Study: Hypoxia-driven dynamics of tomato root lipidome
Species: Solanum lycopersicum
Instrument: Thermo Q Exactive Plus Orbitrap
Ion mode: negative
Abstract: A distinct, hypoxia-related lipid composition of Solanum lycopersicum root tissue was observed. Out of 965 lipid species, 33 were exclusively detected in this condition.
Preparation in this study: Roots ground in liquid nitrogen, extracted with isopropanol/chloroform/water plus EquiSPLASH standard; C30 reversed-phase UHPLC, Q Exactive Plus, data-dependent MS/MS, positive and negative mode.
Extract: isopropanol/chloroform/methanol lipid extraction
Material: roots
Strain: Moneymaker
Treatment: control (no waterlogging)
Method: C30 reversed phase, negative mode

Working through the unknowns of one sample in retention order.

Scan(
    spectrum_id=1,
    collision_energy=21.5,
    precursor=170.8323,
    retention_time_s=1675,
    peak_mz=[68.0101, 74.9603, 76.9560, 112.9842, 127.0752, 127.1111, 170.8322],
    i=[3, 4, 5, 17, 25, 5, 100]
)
Reads as inorganic or metal-containing ion. The spectrum may be mixed.

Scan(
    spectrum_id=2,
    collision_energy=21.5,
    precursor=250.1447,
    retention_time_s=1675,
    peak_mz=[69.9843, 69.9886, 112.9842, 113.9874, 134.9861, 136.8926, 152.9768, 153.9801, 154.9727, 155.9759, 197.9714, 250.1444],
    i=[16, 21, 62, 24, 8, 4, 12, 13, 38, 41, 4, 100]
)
Reads as inorganic or metal-containing ion. The spectrum may be mixed.

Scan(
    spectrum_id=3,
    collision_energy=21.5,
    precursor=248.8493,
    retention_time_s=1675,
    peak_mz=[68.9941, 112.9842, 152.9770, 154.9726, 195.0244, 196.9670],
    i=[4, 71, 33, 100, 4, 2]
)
Reads as inorganic or metal-containing ion. The spectrum may be mixed.

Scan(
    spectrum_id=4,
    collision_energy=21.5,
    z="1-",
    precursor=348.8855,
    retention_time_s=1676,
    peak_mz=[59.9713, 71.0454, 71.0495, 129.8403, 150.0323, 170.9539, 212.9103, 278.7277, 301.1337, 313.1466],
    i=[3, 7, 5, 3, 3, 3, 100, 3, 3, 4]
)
Reads as inorganic or metal-containing ion. A better scan would help confirm this.

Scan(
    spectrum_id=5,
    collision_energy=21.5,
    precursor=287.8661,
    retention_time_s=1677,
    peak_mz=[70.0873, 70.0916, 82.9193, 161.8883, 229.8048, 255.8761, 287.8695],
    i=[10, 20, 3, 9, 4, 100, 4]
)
Reads as inorganic or metal-containing ion.

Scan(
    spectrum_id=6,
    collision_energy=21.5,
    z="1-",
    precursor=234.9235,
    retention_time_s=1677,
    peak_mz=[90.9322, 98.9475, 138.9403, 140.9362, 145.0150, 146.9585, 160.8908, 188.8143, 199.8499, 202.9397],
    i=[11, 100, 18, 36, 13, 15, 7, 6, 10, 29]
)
Reads as inorganic or metal-containing ion.

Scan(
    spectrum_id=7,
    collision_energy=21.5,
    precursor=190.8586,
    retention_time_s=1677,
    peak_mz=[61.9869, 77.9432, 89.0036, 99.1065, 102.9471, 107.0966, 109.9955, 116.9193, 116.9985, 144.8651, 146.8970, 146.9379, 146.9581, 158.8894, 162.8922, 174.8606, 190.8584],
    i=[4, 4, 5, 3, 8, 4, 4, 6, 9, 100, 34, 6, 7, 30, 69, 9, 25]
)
Reads as inorganic or metal-containing ion. The spectrum may be mixed.

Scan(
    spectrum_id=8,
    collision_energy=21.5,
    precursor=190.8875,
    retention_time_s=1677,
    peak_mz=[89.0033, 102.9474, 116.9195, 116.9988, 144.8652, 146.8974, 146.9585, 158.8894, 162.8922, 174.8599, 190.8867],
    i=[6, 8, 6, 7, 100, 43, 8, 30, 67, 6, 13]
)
Reads as inorganic or metal-containing ion. The spectrum may be mixed.

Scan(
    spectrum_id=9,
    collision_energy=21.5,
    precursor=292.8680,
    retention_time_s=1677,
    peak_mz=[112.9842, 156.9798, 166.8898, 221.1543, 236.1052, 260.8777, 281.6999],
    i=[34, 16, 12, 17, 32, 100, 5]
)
Reads as inorganic or metal-containing ion. The spectrum may be mixed.

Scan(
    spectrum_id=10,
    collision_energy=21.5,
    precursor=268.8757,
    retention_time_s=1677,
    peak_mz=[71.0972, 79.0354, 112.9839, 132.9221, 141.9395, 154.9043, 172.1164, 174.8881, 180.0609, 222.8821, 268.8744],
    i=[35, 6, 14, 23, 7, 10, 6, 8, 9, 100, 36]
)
Reads as inorganic or metal-containing ion.

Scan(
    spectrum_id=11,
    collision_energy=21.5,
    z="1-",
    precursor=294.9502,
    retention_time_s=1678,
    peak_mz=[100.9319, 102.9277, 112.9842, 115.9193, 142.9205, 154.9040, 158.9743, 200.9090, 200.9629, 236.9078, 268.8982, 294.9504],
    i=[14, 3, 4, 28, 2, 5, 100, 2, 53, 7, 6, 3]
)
Reads as inorganic or metal-containing ion.

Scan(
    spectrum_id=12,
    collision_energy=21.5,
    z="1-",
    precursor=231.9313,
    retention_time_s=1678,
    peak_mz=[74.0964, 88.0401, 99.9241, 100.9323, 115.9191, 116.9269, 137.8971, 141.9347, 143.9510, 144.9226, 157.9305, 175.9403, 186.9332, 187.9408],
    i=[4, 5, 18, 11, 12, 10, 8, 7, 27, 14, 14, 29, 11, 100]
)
Reads as inorganic or metal-containing ion.

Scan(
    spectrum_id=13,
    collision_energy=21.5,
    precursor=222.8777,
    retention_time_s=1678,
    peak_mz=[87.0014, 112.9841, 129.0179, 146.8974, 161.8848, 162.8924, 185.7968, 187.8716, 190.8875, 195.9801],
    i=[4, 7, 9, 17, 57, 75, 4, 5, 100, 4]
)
Reads as inorganic or metal-containing ion.

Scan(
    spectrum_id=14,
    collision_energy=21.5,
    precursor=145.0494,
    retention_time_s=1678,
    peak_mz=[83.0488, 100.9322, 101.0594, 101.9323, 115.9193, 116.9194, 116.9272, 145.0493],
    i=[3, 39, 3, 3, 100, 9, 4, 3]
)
Reads as inorganic or metal-containing ion. The spectrum may be mixed.

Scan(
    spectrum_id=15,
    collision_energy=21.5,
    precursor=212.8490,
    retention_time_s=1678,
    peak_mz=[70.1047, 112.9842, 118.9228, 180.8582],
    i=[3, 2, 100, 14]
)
Reads as inorganic or metal-containing ion. The spectrum may be mixed.

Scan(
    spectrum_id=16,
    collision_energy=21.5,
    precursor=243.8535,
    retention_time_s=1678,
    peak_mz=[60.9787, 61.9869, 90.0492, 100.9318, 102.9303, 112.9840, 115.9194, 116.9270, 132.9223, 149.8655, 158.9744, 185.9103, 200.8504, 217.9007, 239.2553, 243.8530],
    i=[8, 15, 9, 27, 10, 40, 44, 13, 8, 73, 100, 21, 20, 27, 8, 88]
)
Reads as inorganic or metal-containing ion. The spectrum may be mixed.

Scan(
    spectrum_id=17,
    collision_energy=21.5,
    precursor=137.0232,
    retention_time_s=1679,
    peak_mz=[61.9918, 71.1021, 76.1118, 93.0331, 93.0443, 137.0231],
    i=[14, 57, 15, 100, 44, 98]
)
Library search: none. No confident formula. Losses from the precursor: CO2 to 93.0331. The spectrum may be mixed.

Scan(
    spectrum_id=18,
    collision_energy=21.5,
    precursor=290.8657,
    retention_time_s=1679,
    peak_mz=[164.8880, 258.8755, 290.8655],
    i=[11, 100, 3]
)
Reads as inorganic or metal-containing ion. A better scan would help confirm this.

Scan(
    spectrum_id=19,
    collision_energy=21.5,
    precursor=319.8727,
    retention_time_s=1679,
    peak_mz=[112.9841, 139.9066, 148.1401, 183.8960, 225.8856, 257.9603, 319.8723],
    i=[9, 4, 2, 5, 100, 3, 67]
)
Reads as inorganic or metal-containing ion.
